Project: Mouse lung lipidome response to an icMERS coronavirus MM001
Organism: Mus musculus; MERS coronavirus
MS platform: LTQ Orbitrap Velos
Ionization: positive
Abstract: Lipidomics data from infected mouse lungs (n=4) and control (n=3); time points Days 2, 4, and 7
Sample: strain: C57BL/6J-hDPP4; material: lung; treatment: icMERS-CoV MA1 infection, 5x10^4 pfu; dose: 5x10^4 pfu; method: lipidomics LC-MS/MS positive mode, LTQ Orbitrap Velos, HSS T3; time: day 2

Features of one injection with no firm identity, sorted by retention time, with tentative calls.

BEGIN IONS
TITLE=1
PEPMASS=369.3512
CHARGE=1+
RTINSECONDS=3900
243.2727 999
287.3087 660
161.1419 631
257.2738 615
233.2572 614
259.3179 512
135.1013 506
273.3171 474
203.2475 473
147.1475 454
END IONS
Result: Composition C27H45+; not identified further. A better scan would help confirm this. Some main peaks are unassigned, so the spectrum may be mixed.

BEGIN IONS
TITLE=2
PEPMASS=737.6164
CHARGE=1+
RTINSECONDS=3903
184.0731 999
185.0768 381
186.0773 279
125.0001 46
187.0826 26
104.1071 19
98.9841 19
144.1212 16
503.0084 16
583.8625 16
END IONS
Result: Tentatively the lipid PC O-32:0 (C40H82NO7P, [M+NH4]+).
Assigned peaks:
m/z 125.0001 C2H6O4P+
m/z 184.0731 C5H15NO4P+

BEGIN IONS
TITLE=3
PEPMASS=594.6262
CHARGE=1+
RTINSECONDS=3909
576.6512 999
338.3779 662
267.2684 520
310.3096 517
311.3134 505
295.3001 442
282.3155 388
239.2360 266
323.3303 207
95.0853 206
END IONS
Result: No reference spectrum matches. No confident formula. By mass alone: 95.0853 C7H11+.

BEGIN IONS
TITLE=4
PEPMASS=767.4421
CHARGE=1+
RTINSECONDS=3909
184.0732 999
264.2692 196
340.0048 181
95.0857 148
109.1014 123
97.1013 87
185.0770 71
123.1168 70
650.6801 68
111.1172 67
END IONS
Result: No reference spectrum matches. No confident formula. By mass alone: 123.1168 C9H15+, 111.1172 C8H15+, 109.1014 C8H13+, 97.1013 C7H13+, 95.0857 C7H11+.

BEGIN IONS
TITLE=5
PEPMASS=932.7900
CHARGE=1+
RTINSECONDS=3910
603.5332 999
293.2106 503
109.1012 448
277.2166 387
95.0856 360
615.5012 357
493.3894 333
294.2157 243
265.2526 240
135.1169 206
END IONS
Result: Ion C57H106NO8+, likely [M+NH4]+ of C57H102O8; structure open. Likely class: Glycerolipids.
Assigned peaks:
m/z 95.0856 C7H11+
m/z 109.1012 C8H13+
m/z 135.1169 C10H15+
m/z 265.2526 C18H33O+
m/z 277.2166 C18H29O2+
m/z 293.2106 C18H29O3+
m/z 493.3894 C30H53O5+
m/z 603.5332 C39H71O4+
m/z 615.5012 C39H67O5+

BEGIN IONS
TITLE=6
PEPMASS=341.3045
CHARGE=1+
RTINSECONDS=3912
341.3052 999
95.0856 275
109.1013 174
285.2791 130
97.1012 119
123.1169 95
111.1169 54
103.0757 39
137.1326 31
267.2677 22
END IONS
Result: Ion C21H41O3+, likely [M+H]+ of C21H40O3; structure open.
Assigned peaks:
m/z 95.0856 C7H11+
m/z 97.1012 C7H13+
m/z 103.0757 C5H11O2+
m/z 109.1013 C8H13+
m/z 111.1169 C8H15+
m/z 123.1169 C9H15+
m/z 137.1326 C10H17+
m/z 267.2677 C18H35O+ (C3H6O2 lost)
m/z 285.2791 C18H37O2+ (C3H4O lost)
m/z 341.3052 C21H41O3+ precursor

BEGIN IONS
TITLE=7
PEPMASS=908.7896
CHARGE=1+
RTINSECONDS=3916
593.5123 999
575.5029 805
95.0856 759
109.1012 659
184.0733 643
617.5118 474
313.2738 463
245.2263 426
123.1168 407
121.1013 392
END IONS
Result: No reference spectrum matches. No confident formula. By mass alone: 123.1168 C9H15+, 121.1013 C9H13+, 109.1012 C8H13+, 95.0856 C7H11+.

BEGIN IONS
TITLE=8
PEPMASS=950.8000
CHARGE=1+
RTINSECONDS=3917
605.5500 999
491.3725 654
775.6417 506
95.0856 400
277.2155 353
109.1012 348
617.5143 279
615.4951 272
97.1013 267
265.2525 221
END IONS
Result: Ion formula probably C57H108NO9+.
Assigned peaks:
m/z 95.0856 C7H11+
m/z 97.1013 C7H13+
m/z 109.1012 C8H13+
m/z 265.2525 C18H33O+
m/z 277.2155 C18H29O2+
m/z 491.3725 C30H51O5+
m/z 605.5500 C39H73O4+
m/z 617.5143 C39H69O5+
m/z 775.6417 C48H87O7+ (C9H21NO2 lost)

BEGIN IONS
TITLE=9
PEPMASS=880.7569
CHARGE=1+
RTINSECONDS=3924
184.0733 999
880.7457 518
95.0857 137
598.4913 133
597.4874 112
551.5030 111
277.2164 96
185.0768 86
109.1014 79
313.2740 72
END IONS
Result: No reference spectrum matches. No confident formula. By mass alone: 109.1014 C8H13+, 95.0857 C7H11+.

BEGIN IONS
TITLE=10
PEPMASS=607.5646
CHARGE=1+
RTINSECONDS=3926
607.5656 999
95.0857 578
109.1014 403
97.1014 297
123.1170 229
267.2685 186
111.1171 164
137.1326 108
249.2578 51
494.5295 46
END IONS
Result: Composition C39H75O4+; not identified further. Likely class: Glycerolipids.
Assigned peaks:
m/z 95.0857 C7H11+
m/z 97.1014 C7H13+
m/z 109.1014 C8H13+
m/z 111.1171 C8H15+
m/z 123.1170 C9H15+
m/z 137.1326 C10H17+
m/z 249.2578 C18H33+
m/z 267.2685 C18H35O+
m/z 607.5656 C39H75O4+ precursor

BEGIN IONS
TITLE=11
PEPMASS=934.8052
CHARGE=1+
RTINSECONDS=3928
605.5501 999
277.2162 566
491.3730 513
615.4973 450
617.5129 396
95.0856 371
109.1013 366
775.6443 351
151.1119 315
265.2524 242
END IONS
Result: Ion formula probably C57H108NO8+.
Assigned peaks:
m/z 95.0856 C7H11+
m/z 109.1013 C8H13+
m/z 151.1119 C10H15O+
m/z 265.2524 C18H33O+
m/z 277.2162 C18H29O2+
m/z 491.3730 C30H51O5+
m/z 605.5501 C39H73O4+
m/z 617.5129 C39H69O5+
m/z 775.6443 C48H87O7+ (C9H21NO lost)

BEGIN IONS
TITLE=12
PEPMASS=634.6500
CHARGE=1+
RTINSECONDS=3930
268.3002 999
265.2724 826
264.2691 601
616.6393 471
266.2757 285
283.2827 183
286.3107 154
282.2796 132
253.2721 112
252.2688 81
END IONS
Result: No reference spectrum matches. No confident formula. Neutral losses: H2O to 616.6393.

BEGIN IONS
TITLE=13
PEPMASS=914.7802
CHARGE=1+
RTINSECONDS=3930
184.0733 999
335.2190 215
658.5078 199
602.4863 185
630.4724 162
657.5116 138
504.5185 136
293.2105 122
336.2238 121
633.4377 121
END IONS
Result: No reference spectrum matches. No confident formula.

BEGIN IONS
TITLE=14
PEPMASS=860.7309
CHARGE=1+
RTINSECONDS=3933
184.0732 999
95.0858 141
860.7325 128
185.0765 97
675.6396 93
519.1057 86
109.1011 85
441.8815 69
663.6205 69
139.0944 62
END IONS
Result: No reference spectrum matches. No confident formula. By mass alone: 109.1011 C8H13+, 95.0858 C7H11+.

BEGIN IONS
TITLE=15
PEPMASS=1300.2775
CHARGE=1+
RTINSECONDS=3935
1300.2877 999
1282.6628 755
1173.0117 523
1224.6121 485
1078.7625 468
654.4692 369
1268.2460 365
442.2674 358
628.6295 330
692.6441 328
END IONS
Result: Ion formula probably C84H167N2O6+. This ion alone may not settle the call. Some main peaks are unassigned, so the spectrum may be mixed.

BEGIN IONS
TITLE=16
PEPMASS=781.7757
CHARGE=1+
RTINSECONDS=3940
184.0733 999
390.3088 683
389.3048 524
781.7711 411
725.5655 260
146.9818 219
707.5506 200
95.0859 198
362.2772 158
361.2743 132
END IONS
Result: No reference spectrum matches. No confident formula. By mass alone: 95.0859 C7H11+.

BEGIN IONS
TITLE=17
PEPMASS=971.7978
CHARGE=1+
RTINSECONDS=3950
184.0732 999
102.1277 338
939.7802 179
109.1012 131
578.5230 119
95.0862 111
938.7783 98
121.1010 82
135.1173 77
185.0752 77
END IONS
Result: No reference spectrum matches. No confident formula. By mass alone: 135.1173 C10H15+, 121.1010 C9H13+, 109.1012 C8H13+, 102.1277 C6H16N+, 95.0862 C7H11+.

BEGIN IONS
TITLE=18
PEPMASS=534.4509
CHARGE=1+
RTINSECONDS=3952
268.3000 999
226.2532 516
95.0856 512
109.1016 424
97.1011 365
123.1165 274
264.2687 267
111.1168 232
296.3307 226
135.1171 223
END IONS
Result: Ion formula probably C33H60NO4+.
Assigned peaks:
m/z 95.0856 C7H11+
m/z 97.1011 C7H13+
m/z 109.1016 C8H13+
m/z 111.1168 C8H15+
m/z 123.1165 C9H15+
m/z 135.1171 C10H15+
m/z 226.2532 C15H32N+
m/z 264.2687 C18H34N+
m/z 268.3000 C18H38N+
m/z 296.3307 C20H42N+

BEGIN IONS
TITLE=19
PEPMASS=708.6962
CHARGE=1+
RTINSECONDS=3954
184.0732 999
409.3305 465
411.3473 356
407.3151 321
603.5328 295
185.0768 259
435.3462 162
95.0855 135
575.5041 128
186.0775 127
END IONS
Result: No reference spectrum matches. No confident formula. By mass alone: 95.0855 C7H11+.

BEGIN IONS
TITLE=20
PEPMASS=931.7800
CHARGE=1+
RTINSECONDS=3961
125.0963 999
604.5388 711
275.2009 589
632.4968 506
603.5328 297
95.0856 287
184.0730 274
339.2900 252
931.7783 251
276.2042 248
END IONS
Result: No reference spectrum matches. No confident formula. By mass alone: 95.0856 C7H11+.

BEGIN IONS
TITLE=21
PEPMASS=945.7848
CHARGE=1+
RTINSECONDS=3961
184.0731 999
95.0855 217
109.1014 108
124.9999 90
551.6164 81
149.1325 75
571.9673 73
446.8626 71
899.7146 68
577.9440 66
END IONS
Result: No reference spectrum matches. No confident formula. By mass alone: 149.1325 C11H17+, 109.1014 C8H13+, 95.0855 C7H11+.

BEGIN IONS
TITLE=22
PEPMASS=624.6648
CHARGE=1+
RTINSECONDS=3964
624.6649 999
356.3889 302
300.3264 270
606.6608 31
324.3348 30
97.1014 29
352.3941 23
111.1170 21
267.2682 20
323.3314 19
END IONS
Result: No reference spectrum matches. Candidate ion formulas, none certain: C41H86NO2+, score 0.47. By mass alone: 111.1170 C8H15+, 97.1014 C7H13+.

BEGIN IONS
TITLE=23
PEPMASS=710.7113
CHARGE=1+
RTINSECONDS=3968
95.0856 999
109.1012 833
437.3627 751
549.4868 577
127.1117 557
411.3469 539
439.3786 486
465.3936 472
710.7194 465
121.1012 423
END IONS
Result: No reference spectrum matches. No confident formula. By mass alone: 121.1012 C9H13+, 109.1012 C8H13+, 95.0856 C7H11+.

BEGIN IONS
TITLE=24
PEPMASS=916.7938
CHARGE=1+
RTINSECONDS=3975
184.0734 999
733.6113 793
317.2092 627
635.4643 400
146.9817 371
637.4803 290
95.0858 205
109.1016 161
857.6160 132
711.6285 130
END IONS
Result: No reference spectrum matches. No confident formula. By mass alone: 109.1016 C8H13+, 95.0858 C7H11+.

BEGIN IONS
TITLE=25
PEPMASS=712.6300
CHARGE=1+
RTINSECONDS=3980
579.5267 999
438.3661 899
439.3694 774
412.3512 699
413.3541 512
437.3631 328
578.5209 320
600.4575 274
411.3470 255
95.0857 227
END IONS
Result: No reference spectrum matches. No confident formula. By mass alone: 95.0857 C7H11+.

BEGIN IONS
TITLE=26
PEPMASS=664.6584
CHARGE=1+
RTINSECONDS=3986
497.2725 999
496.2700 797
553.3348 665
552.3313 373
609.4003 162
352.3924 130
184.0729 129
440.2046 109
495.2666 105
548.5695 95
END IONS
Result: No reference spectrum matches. No confident formula.

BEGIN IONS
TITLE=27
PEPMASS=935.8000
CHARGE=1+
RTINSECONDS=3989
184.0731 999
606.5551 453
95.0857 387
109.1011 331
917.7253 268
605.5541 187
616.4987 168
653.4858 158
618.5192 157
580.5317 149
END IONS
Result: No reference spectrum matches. No confident formula. By mass alone: 109.1011 C8H13+, 95.0857 C7H11+.

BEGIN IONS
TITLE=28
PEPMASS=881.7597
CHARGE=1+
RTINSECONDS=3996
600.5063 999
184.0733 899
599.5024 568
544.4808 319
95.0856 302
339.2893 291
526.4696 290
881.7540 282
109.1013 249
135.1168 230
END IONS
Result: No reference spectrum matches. No confident formula. By mass alone: 135.1168 C10H15+, 109.1013 C8H13+, 95.0856 C7H11+.

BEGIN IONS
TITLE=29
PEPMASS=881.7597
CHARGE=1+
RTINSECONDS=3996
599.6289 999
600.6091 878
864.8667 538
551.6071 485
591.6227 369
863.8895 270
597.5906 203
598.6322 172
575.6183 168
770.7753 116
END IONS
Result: Ion formula probably C57H101O6+. A better scan would help confirm this.

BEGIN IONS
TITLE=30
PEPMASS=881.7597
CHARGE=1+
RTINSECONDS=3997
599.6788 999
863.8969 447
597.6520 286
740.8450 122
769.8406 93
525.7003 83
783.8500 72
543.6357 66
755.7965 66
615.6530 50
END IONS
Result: Ion formula probably C57H101O6+. A better scan would help confirm this. Some main peaks are unassigned, so the spectrum may be mixed.

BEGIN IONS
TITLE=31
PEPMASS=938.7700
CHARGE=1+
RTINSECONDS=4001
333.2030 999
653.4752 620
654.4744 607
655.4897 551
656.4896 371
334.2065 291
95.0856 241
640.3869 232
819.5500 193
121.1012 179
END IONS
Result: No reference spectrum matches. No confident formula. By mass alone: 121.1012 C9H13+, 95.0856 C7H11+.

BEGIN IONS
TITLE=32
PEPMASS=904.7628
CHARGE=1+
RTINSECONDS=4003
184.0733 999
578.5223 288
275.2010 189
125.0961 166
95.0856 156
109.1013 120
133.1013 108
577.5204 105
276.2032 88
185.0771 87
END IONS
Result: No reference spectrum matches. No confident formula. By mass alone: 133.1013 C10H13+, 109.1013 C8H13+, 95.0856 C7H11+.

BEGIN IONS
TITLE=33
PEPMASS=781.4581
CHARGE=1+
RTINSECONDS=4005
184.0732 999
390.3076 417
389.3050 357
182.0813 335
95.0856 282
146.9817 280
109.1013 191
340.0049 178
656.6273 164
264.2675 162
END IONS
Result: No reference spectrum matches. No confident formula. By mass alone: 109.1013 C8H13+, 95.0856 C7H11+.

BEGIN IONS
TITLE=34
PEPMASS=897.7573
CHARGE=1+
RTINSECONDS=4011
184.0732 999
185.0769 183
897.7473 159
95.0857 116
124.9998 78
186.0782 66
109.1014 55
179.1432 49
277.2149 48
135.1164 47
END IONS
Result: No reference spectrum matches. No confident formula. By mass alone: 109.1014 C8H13+, 95.0857 C7H11+.
